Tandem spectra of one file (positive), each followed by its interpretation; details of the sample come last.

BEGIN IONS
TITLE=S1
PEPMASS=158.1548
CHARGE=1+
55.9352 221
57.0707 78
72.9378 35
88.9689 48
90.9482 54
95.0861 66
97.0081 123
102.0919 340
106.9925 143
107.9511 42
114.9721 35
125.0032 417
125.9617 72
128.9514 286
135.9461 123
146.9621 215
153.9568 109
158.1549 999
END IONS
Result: Ion C9H20NO+, likely [M+H]+ of C9H19NO; structure open. Much of the strong signal is not assigned to this ion. It comes off at 1.8 min.

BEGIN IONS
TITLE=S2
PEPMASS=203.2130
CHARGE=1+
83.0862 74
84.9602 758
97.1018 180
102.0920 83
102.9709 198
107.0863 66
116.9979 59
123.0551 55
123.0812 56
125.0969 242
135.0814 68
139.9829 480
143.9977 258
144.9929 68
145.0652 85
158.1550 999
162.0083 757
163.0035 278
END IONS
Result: Losses from the precursor: C2H7N to 158.1550. By mass alone: 158.1550 C9H20NO+, 102.0920 C5H12NO+. It comes off at 1.8 min.

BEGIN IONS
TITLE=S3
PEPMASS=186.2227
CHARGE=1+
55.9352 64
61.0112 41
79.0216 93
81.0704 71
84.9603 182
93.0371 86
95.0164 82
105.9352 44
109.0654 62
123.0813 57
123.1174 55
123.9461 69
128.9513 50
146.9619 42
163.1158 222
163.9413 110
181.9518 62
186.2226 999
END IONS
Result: Best ion formula, uncertain: C12H28N+. The call may need more than this one scan. It comes off at 1.9 min.

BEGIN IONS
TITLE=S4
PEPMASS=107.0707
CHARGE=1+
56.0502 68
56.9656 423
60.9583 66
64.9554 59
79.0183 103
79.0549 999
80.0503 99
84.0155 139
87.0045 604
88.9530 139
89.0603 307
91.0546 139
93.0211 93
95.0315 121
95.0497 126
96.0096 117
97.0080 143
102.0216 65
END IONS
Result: Ion C4H11O3+, likely [M+H]+ of C4H10O3; structure open. Much of the strong signal is not assigned to this ion. It comes off at 1.3 min.

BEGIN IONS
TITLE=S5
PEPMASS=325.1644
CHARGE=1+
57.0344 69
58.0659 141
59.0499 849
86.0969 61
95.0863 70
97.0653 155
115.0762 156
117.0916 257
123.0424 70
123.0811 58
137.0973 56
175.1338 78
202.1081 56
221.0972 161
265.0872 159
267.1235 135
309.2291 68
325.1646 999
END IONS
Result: Best ion formula, uncertain: C20H22NO3+. The selected precursor is its M+1 isotope peak. It comes off at 1.9 min.

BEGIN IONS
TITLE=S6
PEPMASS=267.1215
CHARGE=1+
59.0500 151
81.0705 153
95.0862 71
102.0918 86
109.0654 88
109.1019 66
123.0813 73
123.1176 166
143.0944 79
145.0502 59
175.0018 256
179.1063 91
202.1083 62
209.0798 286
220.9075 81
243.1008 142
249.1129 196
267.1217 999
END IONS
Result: By mass alone: 123.1176 C9H15+, 123.0813 C8H11O+, 109.1019 C8H13+, 109.0654 C7H9O+, 102.0918 C5H12NO+, 95.0862 C7H11+, 81.0705 C6H9+, 59.0500 C3H7O+. It comes off at 1.9 min.

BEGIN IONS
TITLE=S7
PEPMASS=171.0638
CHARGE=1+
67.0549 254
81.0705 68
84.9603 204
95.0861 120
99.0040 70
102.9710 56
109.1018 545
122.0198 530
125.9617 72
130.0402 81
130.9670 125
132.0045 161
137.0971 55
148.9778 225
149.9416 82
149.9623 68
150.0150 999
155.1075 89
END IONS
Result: By mass alone: 95.0861 C7H11+. It comes off at 1.1 min.

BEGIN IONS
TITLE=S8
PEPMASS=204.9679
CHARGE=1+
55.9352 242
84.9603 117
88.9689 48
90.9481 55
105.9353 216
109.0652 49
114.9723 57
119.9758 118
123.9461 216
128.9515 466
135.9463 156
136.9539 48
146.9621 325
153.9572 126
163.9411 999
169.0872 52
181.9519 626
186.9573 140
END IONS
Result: Reads as inorganic or metal-containing ion. It comes off at 1.2 min.

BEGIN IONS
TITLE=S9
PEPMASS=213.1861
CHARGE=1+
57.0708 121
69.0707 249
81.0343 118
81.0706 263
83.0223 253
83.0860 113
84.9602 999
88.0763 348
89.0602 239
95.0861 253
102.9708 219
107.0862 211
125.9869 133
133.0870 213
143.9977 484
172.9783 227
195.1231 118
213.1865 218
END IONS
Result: Best ion formula, uncertain: C13H25O2+. The call may need more than this one scan. Much of the strong signal is not assigned to this ion. It comes off at 1.4 min.

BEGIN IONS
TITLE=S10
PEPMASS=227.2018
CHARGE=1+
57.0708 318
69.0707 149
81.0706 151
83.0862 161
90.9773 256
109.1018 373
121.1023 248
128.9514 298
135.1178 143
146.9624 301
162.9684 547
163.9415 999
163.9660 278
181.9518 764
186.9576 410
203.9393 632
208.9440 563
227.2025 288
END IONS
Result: Best ion formula, uncertain: C14H27O2+. Much of the strong signal is not assigned to this ion. It comes off at 1.1 min.

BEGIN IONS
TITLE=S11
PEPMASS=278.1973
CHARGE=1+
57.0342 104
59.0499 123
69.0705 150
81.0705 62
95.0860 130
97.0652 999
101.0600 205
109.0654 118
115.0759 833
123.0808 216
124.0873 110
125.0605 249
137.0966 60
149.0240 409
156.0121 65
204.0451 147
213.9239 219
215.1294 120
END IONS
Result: Ion C13H28NO5+, likely [M+NH4]+ of C13H24O5; structure open. It comes off at 2.0 min.
Fragment ions: 215.1294 = C11H19O4+ (loss of C2H9NO); 137.0966 = C9H13O+; 125.0605 = C7H9O2+; 123.0808 = C8H11O+; 115.0759 = C6H11O2+; 109.0654 = C7H9O+; 101.0600 = C5H9O2+; 97.0652 = C6H9O+; 95.0860 = C7H11+; 81.0705 = C6H9+; 69.0705 = C5H9+; 59.0499 = C3H7O+; 57.0342 = C3H5O+

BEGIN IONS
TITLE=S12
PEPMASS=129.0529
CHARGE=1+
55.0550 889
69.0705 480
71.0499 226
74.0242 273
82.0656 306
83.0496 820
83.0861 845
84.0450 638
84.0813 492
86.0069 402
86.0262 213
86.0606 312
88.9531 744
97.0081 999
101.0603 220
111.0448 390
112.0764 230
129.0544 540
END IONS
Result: By mass alone: 84.0450 C4H6NO+, 74.0242 C2H4NO2+. It comes off at 1.6 min.

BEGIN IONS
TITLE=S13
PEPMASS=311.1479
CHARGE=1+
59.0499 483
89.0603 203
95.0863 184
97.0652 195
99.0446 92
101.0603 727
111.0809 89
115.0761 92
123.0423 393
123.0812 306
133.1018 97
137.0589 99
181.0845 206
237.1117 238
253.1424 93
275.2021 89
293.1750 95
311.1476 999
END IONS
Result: By mass alone: 133.1018 C10H13+, 123.0812 C8H11O+, 115.0761 C6H11O2+, 111.0809 C7H11O+, 101.0603 C5H9O2+, 99.0446 C5H7O2+, 97.0652 C6H9O+, 95.0863 C7H11+, 89.0603 C4H9O2+, 59.0499 C3H7O+. It comes off at 2.0 min.

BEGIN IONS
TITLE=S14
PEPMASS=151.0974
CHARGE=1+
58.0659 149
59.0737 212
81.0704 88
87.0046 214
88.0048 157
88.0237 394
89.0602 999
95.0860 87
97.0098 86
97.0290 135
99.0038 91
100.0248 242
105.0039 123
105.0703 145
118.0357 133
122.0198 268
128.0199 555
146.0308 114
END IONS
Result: Ion C6H15O4+, likely [M+H]+ of C6H14O4; structure open. Much of the strong signal is not assigned to this ion. It comes off at 1.9 min.

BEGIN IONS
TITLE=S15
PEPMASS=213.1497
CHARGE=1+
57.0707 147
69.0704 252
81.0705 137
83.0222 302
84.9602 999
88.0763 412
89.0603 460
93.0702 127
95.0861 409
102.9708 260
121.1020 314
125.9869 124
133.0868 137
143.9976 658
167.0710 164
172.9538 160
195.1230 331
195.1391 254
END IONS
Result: Best ion formula, uncertain: C12H21O3+. Much of the strong signal is not assigned to this ion. It comes off at 1.2 min.

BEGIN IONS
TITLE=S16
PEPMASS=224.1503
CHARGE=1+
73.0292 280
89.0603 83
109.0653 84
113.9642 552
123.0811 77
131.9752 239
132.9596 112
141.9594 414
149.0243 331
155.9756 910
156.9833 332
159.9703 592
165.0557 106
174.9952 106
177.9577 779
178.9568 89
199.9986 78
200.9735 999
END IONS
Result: Reads as inorganic or metal-containing ion. It comes off at 1.8 min.

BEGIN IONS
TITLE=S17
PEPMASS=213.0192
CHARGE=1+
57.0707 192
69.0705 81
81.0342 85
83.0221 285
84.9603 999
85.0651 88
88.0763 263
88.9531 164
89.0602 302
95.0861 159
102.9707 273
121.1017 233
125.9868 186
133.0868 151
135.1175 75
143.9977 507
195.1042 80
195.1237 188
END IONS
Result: Unknown. It comes off at 1.6 min.

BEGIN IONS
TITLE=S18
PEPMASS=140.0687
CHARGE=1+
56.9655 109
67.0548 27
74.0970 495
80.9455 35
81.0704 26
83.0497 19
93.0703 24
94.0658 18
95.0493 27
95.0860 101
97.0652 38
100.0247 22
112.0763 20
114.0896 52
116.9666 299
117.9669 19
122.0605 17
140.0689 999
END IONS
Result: Best ion formula, uncertain: C5H11NNaO2+. The call may need more than this one scan. It comes off at 1.6 min.

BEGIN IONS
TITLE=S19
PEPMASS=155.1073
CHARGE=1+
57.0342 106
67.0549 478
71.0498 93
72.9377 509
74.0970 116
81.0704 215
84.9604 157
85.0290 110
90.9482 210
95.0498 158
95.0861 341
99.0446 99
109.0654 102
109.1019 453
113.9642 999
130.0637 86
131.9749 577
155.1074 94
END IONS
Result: Ion C9H15O2+, likely [M+H]+ of C9H14O2; structure open. Much of the strong signal is not assigned to this ion. It comes off at 1.5 min.

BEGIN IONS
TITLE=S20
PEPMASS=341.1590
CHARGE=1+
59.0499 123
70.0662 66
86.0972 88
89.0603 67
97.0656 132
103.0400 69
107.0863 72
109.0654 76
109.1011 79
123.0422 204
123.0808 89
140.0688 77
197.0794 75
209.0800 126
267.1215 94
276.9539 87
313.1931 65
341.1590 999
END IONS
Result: By mass alone: 109.1011 C8H13+, 109.0654 C7H9O+, 107.0863 C8H11+, 103.0400 C4H7O3+, 97.0656 C6H9O+, 89.0603 C4H9O2+, 86.0972 C5H12N+, 70.0662 C4H8N+, 59.0499 C3H7O+. It comes off at 1.9 min.

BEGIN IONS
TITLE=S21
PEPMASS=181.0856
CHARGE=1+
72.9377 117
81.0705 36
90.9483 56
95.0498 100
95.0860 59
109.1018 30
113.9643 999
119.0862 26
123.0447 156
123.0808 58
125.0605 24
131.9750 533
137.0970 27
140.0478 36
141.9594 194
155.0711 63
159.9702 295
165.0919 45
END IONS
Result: Reads as inorganic or metal-containing ion. It comes off at 1.8 min.

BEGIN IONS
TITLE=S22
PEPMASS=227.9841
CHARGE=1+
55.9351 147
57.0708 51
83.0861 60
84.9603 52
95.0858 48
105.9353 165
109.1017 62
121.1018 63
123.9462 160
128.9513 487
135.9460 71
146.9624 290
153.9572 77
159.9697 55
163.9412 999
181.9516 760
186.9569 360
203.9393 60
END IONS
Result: Reads as inorganic or metal-containing ion. It comes off at 1.7 min.

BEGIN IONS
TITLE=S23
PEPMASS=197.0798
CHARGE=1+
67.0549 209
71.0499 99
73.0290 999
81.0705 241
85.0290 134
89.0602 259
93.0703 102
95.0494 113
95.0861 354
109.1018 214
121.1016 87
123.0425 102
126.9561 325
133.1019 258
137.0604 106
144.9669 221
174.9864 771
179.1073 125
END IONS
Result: By mass alone: 121.1016 C9H13+, 109.1018 C8H13+, 95.0861 C7H11+, 93.0703 C7H9+, 89.0602 C4H9O2+, 85.0290 C4H5O2+, 81.0705 C6H9+, 73.0290 C3H5O2+, 71.0499 C4H7O+, 67.0549 C5H7+. It comes off at 1.2 min.

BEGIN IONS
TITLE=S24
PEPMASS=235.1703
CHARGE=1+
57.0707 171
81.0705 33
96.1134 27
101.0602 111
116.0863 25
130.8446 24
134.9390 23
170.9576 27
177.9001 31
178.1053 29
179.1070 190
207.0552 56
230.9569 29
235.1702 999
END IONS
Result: Tentatively 3,5-Ditert-butyl-4-hydroxybenzaldehyde, CC(C)(C)c1cc(C=O)cc(C(C)(C)C)c1O or a related isomer (C15H22O2, [M+H]+). It comes off at 1.4 min.
Fragment ions: 235.1702 = C15H23O2+ precursor; 179.1070 = C11H15O2+ (loss of C4H8); 101.0602 = C5H9O2+; 81.0705 = C6H9+; 57.0707 = C4H9+
Candidates for C15H22O2 [M+H]+, with the chance of each: 3,5-Ditert-butyl-4-hydroxybenzaldehyde, CC(C)(C)c1cc(C=O)cc(C(C)(C)C)c1O, p=0.39; 3,5-Di-tert-butylsalicylaldehyde, CC(C)(C)c1cc(C=O)c(O)c(C(C)(C)C)c1, p=0.11; something else, p=0.50

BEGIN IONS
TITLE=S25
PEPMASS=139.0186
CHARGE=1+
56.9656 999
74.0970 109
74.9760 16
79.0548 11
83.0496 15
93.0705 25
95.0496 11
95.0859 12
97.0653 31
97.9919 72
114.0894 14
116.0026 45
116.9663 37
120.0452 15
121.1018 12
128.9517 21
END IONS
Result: Reads as inorganic or metal-containing ion. It comes off at 1.9 min.
